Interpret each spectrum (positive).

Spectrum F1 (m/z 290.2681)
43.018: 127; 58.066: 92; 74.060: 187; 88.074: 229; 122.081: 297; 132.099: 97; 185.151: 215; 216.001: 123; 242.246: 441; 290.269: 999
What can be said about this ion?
Ion formula probably C16H36NO3+. Estimated probability 0.86. Retention 1.8 min.
Ranked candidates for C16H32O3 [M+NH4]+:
- 16-hydroxypalmitic acid, O=C(O)CCCCCCCCCCCCCCCO (0.07)
- hydroxyhexadecanoate, CCCCCCCCCCCCCCC(O)C(=O)O (0.04)
- something else (0.89)
Peaks:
- 43.018 C2H3O+
- 58.066 C3H8N+
- 74.060 C3H8NO+
- 122.081 C4H12NO3+
- 242.246 C15H32NO+ loss of CH4O2
- 290.269 precursor

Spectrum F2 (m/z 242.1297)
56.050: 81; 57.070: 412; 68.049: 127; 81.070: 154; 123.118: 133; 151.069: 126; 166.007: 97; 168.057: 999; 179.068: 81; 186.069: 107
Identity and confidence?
[M+H]+ of C13H20ClNO; best candidate, uncertain: threo-Dihydrobupropion, CC(NC(C)(C)C)C(O)c1cccc(Cl)c1. Estimated probability 0.58. Retention 2.1 min.
Ranked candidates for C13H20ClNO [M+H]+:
- threo-Dihydrobupropion, CC(NC(C)(C)C)C(O)c1cccc(Cl)c1 (0.58)
- CC(NC(C)(C)C)C(O)c1ccccc1Cl (in silico) (0.05)
- 2-(tert-butylamino)-1-(4-chlorophenyl)propan-1-ol, CC(NC(C)(C)C)C(O)c1ccc(Cl)cc1 (0.04)
- something else (0.33)
Peaks:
- 56.050 C3H6N+
- 57.070 C4H9+
- 68.049 C4H6N+
- 81.070 C6H9+
- 168.057 C9H11ClN+ loss of C4H10O
- 186.069 C9H13ClNO+ loss of C4H8

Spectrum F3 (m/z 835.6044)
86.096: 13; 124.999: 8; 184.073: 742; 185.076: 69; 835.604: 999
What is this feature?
Probably PC 40:6, C48H84NO8P, as [M+H]+. What was isolated is the M+1 isotope of that ion. Estimated probability 0.82. Retention 2.4 min.

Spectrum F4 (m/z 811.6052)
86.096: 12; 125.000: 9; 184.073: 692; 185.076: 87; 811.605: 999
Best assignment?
Probably PC 38:4, C46H84NO8P, as [M+H]+. What was isolated is the M+1 isotope of that ion. Estimated probability 0.87. Retention 2.5 min.

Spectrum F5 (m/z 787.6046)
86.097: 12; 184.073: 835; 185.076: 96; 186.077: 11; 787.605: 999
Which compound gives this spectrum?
The ion is C44H85NO8P+. Likely class: Glycerophospholipids. What was isolated is the M+1 isotope of that ion. Estimated probability 0.98. Retention 2.8 min.

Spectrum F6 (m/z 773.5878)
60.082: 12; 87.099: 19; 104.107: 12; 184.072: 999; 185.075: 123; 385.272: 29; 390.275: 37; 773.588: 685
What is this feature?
Ion formula probably C43H83NO8P+. Retention 3.0 min.

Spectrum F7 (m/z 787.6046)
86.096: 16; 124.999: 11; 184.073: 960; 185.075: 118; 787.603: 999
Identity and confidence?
The ion is C44H85NO8P+. What was isolated is the M+1 isotope of that ion. Estimated probability 0.95. Retention 3.4 min.

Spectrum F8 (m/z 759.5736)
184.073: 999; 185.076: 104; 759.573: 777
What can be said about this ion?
Probably PC 34:2, C42H80NO8P, as [M+H]+. What was isolated is the M+1 isotope of that ion. Estimated probability 0.84. Retention 3.7 min.

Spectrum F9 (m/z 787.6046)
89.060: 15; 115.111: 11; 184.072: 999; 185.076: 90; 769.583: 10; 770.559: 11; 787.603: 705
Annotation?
The ion is C44H85NO8P+. What was isolated is the M+1 isotope of that ion. Estimated probability 0.98. Retention 3.9 min.

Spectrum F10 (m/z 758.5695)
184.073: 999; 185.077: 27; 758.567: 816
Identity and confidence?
Probably PC 34:2, C42H80NO8P, as [M+H]+. Estimated probability 0.84. Retention 4.5 min.
Peaks:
- 184.073 C5H15NO4P+
- 758.567 precursor

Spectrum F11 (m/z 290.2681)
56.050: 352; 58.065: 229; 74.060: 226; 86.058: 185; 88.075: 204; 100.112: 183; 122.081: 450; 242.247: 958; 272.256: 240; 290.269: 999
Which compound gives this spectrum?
[M+H]+ of C16H35NO3; a weak lead is N,N-bis(2-hydroxyethyl)dodecan-1-amine oxide, CCCCCCCCCCCC[N+]([O-])(CCO)CCO or something close to it. Estimated probability 0.51. Retention 4.6 min.
Ranked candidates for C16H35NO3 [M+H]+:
- N,N-bis(2-hydroxyethyl)dodecan-1-amine oxide, CCCCCCCCCCCC[N+]([O-])(CCO)CCO (0.30)
- something else (0.70)
Peaks:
- 56.050 C3H6N+
- 58.065 C3H8N+
- 74.060 C3H8NO+
- 88.075 C4H10NO+
- 100.112 C6H14N+
- 122.081 C4H12NO3+
- 242.247 C15H32NO+ loss of CH4O2
- 272.256 C16H34NO2+ loss of H2O
- 290.269 precursor

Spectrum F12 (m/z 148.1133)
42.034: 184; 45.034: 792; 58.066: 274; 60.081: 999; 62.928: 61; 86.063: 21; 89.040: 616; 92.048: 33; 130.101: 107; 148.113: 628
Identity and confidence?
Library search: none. No confident formula. Mass differences fit C3H9N to 89.040. By mass alone: 42.034 C2H4N+. Retention 4.6 min.

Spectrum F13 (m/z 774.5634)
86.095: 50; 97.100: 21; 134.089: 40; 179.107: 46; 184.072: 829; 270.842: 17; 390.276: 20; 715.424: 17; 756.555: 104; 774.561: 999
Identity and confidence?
Likely formula C42H80NO9P ([M+H]+, ion C42H81NO9P+). Estimated probability 0.94. Retention 4.7 min.
Peaks:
- 86.095 C5H12N+
- 179.107 C11H15O2+
- 184.072 C5H15NO4P+
- 756.555 C42H79NO8P+ loss of H2O
- 774.561 precursor

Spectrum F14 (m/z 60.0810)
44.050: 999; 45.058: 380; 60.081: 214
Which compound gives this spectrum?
Ion formula probably C3H10N+. May be an in-source fragment. Estimated probability 0.56. Retention 4.8 min.
Peaks:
- 44.050 C2H6N+ loss of CH4
- 60.081 precursor

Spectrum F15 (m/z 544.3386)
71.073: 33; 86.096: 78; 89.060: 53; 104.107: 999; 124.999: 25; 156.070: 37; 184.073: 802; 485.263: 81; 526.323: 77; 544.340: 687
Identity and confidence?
Tentatively the lipid LPC 20:4 (C28H50NO7P, [M+H]+). Estimated probability 0.60. Retention 4.8 min.
Peaks:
- 86.096 C5H12N+
- 104.107 C5H14NO+
- 184.073 C5H15NO4P+
- 485.263 C25H42O7P+ loss of C3H9N
- 544.340 precursor

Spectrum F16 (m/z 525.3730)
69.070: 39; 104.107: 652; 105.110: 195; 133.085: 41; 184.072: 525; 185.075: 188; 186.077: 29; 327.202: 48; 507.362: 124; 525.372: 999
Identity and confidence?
The ion is C26H55NO7P+. Likely class: Glycerophospholipids. What was isolated is the M+1 isotope of that ion. Estimated probability 0.98. Retention 4.8 min.

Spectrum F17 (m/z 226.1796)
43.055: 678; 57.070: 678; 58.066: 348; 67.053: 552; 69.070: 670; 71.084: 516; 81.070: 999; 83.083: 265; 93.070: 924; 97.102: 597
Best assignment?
Ion formula probably C13H24NO2+. Estimated probability 0.85. Retention 4.9 min.
Peaks:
- 43.055 C3H7+
- 57.070 C4H9+
- 58.066 C3H8N+
- 67.053 C5H7+
- 69.070 C5H9+
- 81.070 C6H9+
- 93.070 C7H9+
- 97.102 C7H13+

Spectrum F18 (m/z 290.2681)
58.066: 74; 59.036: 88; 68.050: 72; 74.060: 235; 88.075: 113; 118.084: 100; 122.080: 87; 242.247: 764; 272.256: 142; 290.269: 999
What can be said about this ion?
Likely formula C16H35NO3 ([M+H]+, ion C16H36NO3+). Likely class: Organonitrogen compounds. Estimated probability 0.75. Retention 5.2 min.
Ranked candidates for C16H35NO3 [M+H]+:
- N,N-bis(2-hydroxyethyl)dodecan-1-amine oxide, CCCCCCCCCCCC[N+]([O-])(CCO)CCO (0.38)
- something else (0.62)
Peaks:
- 58.066 C3H8N+
- 68.050 C4H6N+
- 74.060 C3H8NO+
- 88.075 C4H10NO+
- 242.247 C15H32NO+ loss of CH4O2
- 290.269 precursor

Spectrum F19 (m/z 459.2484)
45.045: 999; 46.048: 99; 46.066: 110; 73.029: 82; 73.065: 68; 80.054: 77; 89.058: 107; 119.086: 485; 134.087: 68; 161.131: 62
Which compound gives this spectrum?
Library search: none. No confident formula. By mass alone: 119.086 C9H11+, 73.065 C4H9O+, 73.029 C3H5O2+, 46.066 C2H8N+. Retention 5.3 min.

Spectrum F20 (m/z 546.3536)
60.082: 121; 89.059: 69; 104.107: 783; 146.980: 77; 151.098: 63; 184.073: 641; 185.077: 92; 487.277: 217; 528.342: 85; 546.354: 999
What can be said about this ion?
Ion formula probably C26H54NNaO7P+. Estimated probability 0.67. Retention 5.3 min.
Peaks:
- 60.082 C3H10N+
- 104.107 C5H14NO+
- 487.277 C23H45NaO7P+ loss of C3H9N
- 528.342 C26H52NNaO6P+ loss of H2O
- 546.354 precursor

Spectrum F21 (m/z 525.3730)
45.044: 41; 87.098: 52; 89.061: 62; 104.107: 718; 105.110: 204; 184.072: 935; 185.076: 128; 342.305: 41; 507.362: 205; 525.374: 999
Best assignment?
The ion is C26H55NO7P+. What was isolated is the M+1 isotope of that ion. Estimated probability 0.98. Retention 5.4 min.

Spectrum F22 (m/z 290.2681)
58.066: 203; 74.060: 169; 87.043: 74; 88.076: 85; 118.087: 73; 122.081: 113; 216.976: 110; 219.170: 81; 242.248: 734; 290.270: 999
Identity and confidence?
Likely formula C16H35NO3 ([M+H]+, ion C16H36NO3+). Estimated probability 0.82. Retention 5.8 min.
Peaks:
- 58.066 C3H8N+
- 74.060 C3H8NO+
- 88.076 C4H10NO+
- 118.087 C5H12NO2+
- 122.081 C4H12NO3+
- 242.248 C15H32NO+ loss of CH4O2
- 290.270 precursor

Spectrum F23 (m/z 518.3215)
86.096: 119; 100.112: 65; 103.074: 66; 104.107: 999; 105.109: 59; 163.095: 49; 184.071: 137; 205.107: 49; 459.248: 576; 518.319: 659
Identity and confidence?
Tentatively the lipid LPC 16:0 (C24H50NO7P, [M+Na]+). Estimated probability 0.52. Retention 5.8 min.
Peaks:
- 86.096 C5H12N+
- 100.112 C6H14N+
- 103.074 C5H11O2+
- 104.107 C5H14NO+
- 163.095 C7H15O4+
- 459.248 C21H41NaO7P+ loss of C3H9N
- 518.319 precursor

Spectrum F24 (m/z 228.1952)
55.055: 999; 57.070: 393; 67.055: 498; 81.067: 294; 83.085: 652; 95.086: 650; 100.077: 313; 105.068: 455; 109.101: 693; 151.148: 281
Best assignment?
The ion is C13H26NO2+. A better scan would help confirm this. Estimated probability 0.96. Retention 6.2 min.
Peaks:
- 55.055 C4H7+
- 57.070 C4H9+
- 83.085 C6H11+
- 95.086 C7H11+
- 109.101 C8H13+
- 151.148 C11H19+ loss of C2H7NO2

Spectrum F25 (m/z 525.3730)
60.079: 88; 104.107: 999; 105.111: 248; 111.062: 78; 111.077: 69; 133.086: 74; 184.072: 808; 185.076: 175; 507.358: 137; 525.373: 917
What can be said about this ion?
The ion is C26H55NO7P+. Likely class: Glycerophospholipids. What was isolated is the M+1 isotope of that ion. Estimated probability 0.97. Retention 6.2 min.

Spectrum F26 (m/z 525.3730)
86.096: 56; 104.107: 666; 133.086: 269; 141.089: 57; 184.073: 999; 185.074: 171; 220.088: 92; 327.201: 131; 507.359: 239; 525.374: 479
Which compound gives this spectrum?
The ion is C26H55NO7P+. What was isolated is the M+1 isotope of that ion. Estimated probability 0.92. Retention 6.8 min.

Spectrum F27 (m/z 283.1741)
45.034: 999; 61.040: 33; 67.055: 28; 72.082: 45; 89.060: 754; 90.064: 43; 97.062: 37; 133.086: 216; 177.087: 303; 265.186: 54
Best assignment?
Ion formula probably C12H27O7+. Another ion of the same compound would help confirm this. Estimated probability 0.64. Retention 6.9 min.
Peaks:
- 45.034 C2H5O+
- 89.060 C4H9O2+
- 133.086 C6H13O3+

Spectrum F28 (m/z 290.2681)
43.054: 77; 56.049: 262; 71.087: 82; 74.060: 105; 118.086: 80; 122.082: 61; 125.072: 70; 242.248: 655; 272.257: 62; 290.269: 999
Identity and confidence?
[M+H]+ of C16H35NO3; a weak lead is N,N-bis(2-hydroxyethyl)dodecan-1-amine oxide, CCCCCCCCCCCC[N+]([O-])(CCO)CCO or something close to it. Likely class: Organonitrogen compounds. Estimated probability 0.50. Retention 7.0 min.
Ranked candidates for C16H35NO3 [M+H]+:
- N,N-bis(2-hydroxyethyl)dodecan-1-amine oxide, CCCCCCCCCCCC[N+]([O-])(CCO)CCO (0.29)
- something else (0.71)
Peaks:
- 43.054 C3H7+
- 56.049 C3H6N+
- 74.060 C3H8NO+
- 118.086 C5H12NO2+
- 122.082 C4H12NO3+
- 242.248 C15H32NO+ loss of CH4O2
- 272.257 C16H34NO2+ loss of H2O
- 290.269 precursor

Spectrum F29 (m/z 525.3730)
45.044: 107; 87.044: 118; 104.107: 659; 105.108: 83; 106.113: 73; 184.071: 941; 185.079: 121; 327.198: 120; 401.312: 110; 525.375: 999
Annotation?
Ion formula probably C26H55NO7P+. What was isolated is the M+1 isotope of that ion. Retention 7.5 min.

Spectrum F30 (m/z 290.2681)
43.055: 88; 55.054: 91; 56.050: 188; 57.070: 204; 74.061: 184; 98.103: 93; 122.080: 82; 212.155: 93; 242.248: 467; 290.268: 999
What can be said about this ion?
Likely formula C16H35NO3 ([M+H]+, ion C16H36NO3+). Estimated probability 0.74. Retention 7.5 min.
Ranked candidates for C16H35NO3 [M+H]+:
- N,N-bis(2-hydroxyethyl)dodecan-1-amine oxide, CCCCCCCCCCCC[N+]([O-])(CCO)CCO (0.37)
- something else (0.63)
Peaks:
- 55.054 C4H7+
- 56.050 C3H6N+
- 57.070 C4H9+
- 74.061 C3H8NO+
- 122.080 C4H12NO3+
- 242.248 C15H32NO+ loss of CH4O2
- 290.268 precursor

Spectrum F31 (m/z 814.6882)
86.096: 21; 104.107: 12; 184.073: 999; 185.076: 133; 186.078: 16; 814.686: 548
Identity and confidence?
Probably SM 42:2;O2, C47H93N2O6P, as [M+H]+. What was isolated is the M+1 isotope of that ion. Estimated probability 0.81. Retention 7.7 min.

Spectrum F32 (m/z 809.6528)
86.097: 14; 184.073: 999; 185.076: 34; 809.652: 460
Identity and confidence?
Likely formula C47H89N2O6P ([M+H]+, ion C47H90N2O6P+). Estimated probability 0.83. Retention 8.0 min.
Peaks:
- 184.073 C5H15NO4P+
- 809.652 precursor

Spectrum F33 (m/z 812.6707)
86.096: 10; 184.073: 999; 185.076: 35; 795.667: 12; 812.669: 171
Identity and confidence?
Lipid SM 42:3;O2 (C47H91N2O6P, [M+H]+); chains and positions are not fixed. What was isolated is the M+1 isotope of that ion. Estimated probability 0.92. Retention 8.5 min.

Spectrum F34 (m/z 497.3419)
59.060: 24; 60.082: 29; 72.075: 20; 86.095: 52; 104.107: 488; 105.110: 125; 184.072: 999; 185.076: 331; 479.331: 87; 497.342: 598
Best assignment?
The ion is C24H51NO7P+. What was isolated is the M+1 isotope of that ion. Estimated probability 0.98. Retention 9.3 min.

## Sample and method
Species: Homo sapiens
Instrument: 6545 Q-TOF LC/MS
Dose: 2 uL injection
Dataset: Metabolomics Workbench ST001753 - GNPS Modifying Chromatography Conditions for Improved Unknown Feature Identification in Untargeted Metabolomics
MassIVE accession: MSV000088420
